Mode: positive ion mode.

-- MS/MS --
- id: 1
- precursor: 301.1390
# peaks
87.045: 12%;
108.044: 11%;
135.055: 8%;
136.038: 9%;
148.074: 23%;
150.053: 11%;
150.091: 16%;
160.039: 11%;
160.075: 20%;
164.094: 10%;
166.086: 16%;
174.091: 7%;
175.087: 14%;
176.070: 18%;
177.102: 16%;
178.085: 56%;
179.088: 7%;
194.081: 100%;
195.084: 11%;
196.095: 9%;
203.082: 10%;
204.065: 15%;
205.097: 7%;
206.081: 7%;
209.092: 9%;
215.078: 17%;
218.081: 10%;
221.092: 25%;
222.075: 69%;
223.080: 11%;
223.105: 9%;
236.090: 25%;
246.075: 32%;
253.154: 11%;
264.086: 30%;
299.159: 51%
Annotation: Reads as calcium adduct ion (CaC10H26N2O4Na+). Confidence 0.57. RT 0.8 min.

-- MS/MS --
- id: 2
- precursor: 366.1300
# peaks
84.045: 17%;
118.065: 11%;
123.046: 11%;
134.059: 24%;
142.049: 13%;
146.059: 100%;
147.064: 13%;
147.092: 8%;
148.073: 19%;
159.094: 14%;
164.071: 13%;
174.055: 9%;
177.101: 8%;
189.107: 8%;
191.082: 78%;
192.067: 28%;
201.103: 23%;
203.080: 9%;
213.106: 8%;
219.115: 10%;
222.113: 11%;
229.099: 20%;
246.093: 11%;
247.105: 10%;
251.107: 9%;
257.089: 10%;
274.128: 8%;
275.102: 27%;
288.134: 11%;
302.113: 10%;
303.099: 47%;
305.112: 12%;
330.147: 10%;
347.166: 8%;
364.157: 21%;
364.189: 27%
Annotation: Low-mass fragments fit 142.049 C6H8NO3+, 118.065 C8H8N+, 84.045 C4H6NO+. Often a marker: 84.045 (glutamate or glutamine fragment); isomers are possible. RT 1.6 min.

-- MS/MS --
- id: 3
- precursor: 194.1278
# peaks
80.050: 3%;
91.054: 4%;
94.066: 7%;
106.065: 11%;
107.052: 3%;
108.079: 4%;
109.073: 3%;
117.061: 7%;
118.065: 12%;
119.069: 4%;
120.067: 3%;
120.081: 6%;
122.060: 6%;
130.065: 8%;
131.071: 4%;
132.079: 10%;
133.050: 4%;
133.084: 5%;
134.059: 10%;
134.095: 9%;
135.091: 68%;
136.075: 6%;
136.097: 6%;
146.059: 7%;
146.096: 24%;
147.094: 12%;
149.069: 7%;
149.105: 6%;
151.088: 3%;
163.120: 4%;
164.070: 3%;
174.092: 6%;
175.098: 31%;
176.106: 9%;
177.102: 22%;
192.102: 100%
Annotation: Tentative composition C10H16N3O+. RT 0.7 min.

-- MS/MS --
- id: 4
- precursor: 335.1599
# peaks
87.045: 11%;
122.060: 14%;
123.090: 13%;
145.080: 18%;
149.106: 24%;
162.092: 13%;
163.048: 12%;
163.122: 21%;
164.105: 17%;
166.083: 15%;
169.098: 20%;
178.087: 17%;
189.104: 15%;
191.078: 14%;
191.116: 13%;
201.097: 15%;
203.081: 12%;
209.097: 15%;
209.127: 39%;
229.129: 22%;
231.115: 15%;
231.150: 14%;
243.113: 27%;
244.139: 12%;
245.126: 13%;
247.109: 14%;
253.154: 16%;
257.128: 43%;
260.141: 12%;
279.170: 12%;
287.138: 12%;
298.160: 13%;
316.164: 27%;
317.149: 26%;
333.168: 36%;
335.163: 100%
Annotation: Tentative composition C17H23N2O5+. Confidence 0.54. RT 1.5 min.
Annotated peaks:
335.163: C17H23N2O5+ precursor
317.149: C17H21N2O4+ loss of H2O
287.138: C16H19N2O3+ loss of CH4O2
279.170: C15H23N2O3+ loss of C2O2
260.141: C16H20O3+•
257.128: C15H17N2O2+ loss of C2H6O3
253.154: C13H21N2O3+ loss of C4H2O2
243.113: C14H15N2O2+ loss of C3H8O3
231.150: C14H19N2O+
209.127: C11H17N2O2+
203.081: C11H11N2O2+
191.116: C11H15N2O+
178.087: C10H12NO2+
163.122: C10H15N2+
149.106: C9H13N2+
122.060: C7H8NO+
87.045: C4H7O2+

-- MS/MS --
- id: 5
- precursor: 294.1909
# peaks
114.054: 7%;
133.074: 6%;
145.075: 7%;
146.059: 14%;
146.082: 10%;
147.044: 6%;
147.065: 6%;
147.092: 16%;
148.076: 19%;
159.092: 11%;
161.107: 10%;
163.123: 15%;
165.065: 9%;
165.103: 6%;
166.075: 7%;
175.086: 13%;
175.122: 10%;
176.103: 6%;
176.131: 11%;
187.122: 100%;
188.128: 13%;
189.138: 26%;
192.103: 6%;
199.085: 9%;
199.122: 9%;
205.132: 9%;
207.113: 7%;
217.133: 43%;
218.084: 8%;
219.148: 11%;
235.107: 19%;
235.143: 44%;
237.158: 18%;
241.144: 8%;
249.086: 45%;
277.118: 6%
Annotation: Low-mass fragments fit 163.123 C10H15N2+, 145.075 C9H9N2+. RT 1.6 min.

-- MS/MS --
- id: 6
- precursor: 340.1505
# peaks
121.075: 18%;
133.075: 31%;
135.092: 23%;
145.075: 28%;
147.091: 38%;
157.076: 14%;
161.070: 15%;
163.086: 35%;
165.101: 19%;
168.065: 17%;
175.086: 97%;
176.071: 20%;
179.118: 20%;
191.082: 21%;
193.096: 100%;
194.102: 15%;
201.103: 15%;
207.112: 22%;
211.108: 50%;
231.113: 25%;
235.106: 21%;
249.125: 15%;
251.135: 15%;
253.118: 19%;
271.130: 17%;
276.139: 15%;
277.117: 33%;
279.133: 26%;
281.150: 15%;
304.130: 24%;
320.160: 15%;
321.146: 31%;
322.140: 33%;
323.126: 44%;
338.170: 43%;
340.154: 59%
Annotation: C15H22N3O6+; most likely C15H21N3O6 as [M+H]+. No structure assigned. A better scan would help confirm this. Confidence 0.78. RT 0.6 min.
Annotated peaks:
322.140: C15H20N3O5+ loss of H2O
304.130: C15H18N3O4+ loss of 2 H2O
281.150: C14H21N2O4+ loss of CHNO2
279.133: C14H19N2O4+ loss of CH3NO2
277.117: C14H17N2O4+ loss of CH5NO2
271.130: C12H19N2O5+ loss of C3H3NO
253.118: C12H17N2O4+ loss of C3H5NO2
235.106: C12H15N2O3+
231.113: C13H15N2O2+
211.108: C10H15N2O3+
207.112: C11H15N2O2+
193.096: C10H13N2O2+
191.082: C10H11N2O2+
179.118: C10H15N2O+
176.071: C10H10NO2+
175.086: C10H11N2O+
168.065: C8H10NO3+
165.101: C9H13N2O+
163.086: C9H11N2O+
161.070: C9H9N2O+
157.076: C10H9N2+
145.075: C9H9N2+
133.075: C8H9N2+
121.075: C7H9N2+

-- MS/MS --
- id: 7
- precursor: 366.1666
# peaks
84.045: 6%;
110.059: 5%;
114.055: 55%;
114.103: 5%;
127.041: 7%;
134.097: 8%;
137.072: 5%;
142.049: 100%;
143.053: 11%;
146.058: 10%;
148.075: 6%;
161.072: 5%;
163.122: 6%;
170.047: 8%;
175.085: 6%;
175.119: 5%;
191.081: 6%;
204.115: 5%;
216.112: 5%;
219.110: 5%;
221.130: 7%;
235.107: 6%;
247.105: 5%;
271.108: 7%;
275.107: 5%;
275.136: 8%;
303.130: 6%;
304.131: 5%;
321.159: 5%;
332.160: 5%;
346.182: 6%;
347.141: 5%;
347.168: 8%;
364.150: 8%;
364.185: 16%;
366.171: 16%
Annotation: Low-mass fragments fit 163.122 C10H15N2+, 142.049 C6H8NO3+, 114.055 C5H8NO2+, 84.045 C4H6NO+. RT 1.2 min.

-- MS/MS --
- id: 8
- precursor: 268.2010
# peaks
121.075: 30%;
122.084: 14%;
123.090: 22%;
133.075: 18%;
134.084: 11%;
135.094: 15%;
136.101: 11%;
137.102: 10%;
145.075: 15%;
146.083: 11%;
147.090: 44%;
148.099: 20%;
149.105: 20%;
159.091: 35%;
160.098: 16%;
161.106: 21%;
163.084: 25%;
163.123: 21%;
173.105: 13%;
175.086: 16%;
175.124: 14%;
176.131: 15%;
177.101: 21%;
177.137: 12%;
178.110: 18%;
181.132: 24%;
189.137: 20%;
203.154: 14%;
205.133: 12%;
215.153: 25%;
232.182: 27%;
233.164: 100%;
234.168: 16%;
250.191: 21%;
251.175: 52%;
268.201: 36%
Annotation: C14H26N3O2+; most likely C14H25N3O2 as [M+H]+. No structure assigned. Confidence 0.84. RT 1.2 min.
Annotated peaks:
268.201: C14H26N3O2+ precursor
251.175: C14H23N2O2+ loss of NH3
250.191: C14H24N3O+ loss of H2O
233.164: C14H21N2O+ loss of H2O + NH3
215.153: C14H19N2+ loss of 2 H2O + NH3
205.133: C12H17N2O+ loss of C2H9NO
203.154: C13H19N2+ loss of CH7NO2
189.137: C12H17N2+ loss of C2H9NO2
181.132: C10H17N2O+ loss of C4H9NO
178.110: C10H14N2O+•
176.131: C11H16N2+•
175.124: C11H15N2+ loss of C3H11NO2
163.123: C10H15N2+
148.099: C9H12N2+•
146.083: C9H10N2+•
145.075: C9H9N2+
134.084: C8H10N2+•
133.075: C8H9N2+
123.090: C7H11N2+
122.084: C7H10N2+•
121.075: C7H9N2+

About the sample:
Sample origin: Solanum tuberosum
MS platform: maXis
Preparation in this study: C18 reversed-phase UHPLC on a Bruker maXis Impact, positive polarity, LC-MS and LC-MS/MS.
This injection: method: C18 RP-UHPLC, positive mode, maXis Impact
Project: Food potato 2018
